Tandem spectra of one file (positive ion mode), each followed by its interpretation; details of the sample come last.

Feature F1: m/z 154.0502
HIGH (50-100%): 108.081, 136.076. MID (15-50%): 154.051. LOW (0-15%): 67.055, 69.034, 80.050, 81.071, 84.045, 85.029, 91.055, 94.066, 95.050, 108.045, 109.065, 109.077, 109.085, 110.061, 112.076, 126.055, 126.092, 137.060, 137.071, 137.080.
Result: Tentative composition C7H8NO3+. RT 101 s.

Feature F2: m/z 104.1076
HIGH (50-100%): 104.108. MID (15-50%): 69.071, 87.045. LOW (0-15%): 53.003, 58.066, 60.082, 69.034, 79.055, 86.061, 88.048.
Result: Mass differences fit H2O + NH3 to 69.071, C2H6O to 58.066. No confident formula. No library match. RT 99 s.

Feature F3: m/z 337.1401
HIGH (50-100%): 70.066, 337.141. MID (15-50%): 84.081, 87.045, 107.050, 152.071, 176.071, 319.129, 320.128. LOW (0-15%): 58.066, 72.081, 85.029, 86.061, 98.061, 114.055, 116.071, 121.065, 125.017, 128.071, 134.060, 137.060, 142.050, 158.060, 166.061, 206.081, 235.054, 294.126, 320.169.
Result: Tentative composition C16H21N2O6+. Confidence 0.79. RT 99 s.
Peak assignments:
- m/z 58.066 C3H8N+
- m/z 70.066 C4H8N+
- m/z 72.081 C4H10N+
- m/z 84.081 C5H10N+
- m/z 85.029 C4H5O2+
- m/z 86.061 C4H8NO+
- m/z 87.045 C4H7O2+
- m/z 98.061 C5H8NO+
- m/z 107.050 C7H7O+
- m/z 114.055 C5H8NO2+
- m/z 116.071 C5H10NO2+
- m/z 121.065 C8H9O+
- m/z 128.071 C6H10NO2+
- m/z 134.060 C8H8NO+
- m/z 137.060 C8H9O2+
- m/z 142.050 C6H8NO3+
- m/z 152.071 C8H10NO2+
- m/z 158.060 C10H8NO+
- m/z 176.071 C10H10NO2+
- m/z 206.081 C11H12NO3+
- m/z 337.141 C16H21N2O6+ precursor

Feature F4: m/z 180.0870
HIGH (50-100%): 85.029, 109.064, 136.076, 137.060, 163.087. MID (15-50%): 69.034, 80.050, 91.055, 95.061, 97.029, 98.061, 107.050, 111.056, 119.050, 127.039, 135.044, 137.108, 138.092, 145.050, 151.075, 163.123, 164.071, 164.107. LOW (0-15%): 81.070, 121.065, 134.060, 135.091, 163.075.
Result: Tentative composition C6H14NO5+. May be an in-source fragment. Much of the strong signal is not assigned to this ion. RT 99 s.

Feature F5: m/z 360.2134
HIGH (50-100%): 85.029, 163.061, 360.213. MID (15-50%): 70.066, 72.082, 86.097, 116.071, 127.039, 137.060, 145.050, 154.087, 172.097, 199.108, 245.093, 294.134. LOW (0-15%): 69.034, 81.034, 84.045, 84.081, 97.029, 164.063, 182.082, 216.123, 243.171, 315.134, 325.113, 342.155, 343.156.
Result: Tentative composition C16H30N3O6+. Confidence 0.57. RT 98 s.
Peak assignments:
- m/z 69.034 C4H5O+
- m/z 70.066 C4H8N+
- m/z 72.082 C4H10N+
- m/z 81.034 C5H5O+
- m/z 84.045 C4H6NO+
- m/z 84.081 C5H10N+
- m/z 85.029 C4H5O2+
- m/z 86.097 C5H12N+
- m/z 97.029 C5H5O2+
- m/z 116.071 C5H10NO2+
- m/z 127.039 C6H7O3+
- m/z 137.060 C8H9O2+
- m/z 145.050 C6H9O4+
- m/z 154.087 C8H12NO2+
- m/z 163.061 C6H11O5+
- m/z 172.097 C8H14NO3+
- m/z 182.082 C9H12NO3+
- m/z 199.108 C9H15N2O3+
- m/z 216.123 C10H18NO4+
- m/z 243.171 C12H23N2O3+
- m/z 360.213 C16H30N3O6+ precursor

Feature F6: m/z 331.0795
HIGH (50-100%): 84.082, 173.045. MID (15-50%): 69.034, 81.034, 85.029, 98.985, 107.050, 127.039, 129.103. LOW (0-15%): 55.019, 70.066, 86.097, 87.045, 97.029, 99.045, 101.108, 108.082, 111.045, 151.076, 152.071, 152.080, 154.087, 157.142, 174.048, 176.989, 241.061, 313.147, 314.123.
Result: Low-mass fragments fit 154.087 C8H12NO2+, 129.103 C6H13N2O+, 127.039 C6H7O3+, 111.045 C6H7O2+, 108.082 C7H10N+, 107.050 C7H7O+, 99.045 C5H7O2+, 97.029 C5H5O2+, 86.097 C5H12N+, 85.029 C4H5O2+, 84.082 C5H10N+, 81.034 C5H5O+, 69.034 C4H5O+. No confident formula. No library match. RT 100 s.

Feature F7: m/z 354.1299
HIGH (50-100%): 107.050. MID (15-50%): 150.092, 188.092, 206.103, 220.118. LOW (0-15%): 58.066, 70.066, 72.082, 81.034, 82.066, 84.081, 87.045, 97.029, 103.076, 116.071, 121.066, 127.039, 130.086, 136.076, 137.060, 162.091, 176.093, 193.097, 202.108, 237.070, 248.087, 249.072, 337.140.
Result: C15H20N3O7+; most likely C15H19N3O7 as [M+H]+. No structure assigned. This scan alone may not settle the call. Confidence 0.89. RT 99 s.
Peak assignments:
- m/z 58.066 C3H8N+
- m/z 70.066 C4H8N+
- m/z 72.082 C4H10N+
- m/z 81.034 C5H5O+
- m/z 82.066 C5H8N+
- m/z 84.081 C5H10N+
- m/z 87.045 C4H7O2+
- m/z 97.029 C5H5O2+
- m/z 103.076 C5H11O2+
- m/z 107.050 C7H7O+
- m/z 116.071 C5H10NO2+
- m/z 121.066 C8H9O+
- m/z 127.039 C6H7O3+
- m/z 130.086 C6H12NO2+
- m/z 136.076 C8H10NO+
- m/z 137.060 C8H9O2+
- m/z 150.092 C9H12NO+
- m/z 162.091 C10H12NO+
- m/z 176.093 C7H14NO4+
- m/z 188.092 C8H14NO4+
- m/z 193.097 C10H13N2O2+
- m/z 202.108 C9H16NO4+
- m/z 206.103 C8H16NO5+
- m/z 249.072 C8H13N2O7+

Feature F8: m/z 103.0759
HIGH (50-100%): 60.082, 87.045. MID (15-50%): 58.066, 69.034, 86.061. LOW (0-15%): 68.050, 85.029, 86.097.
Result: Tentative composition C5H11O2+. Much of the strong signal is not assigned to this ion. RT 100 s.

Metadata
Organism: Cyrtopodium glutiniferum
Instrument: Q Exactive Plus
Preparation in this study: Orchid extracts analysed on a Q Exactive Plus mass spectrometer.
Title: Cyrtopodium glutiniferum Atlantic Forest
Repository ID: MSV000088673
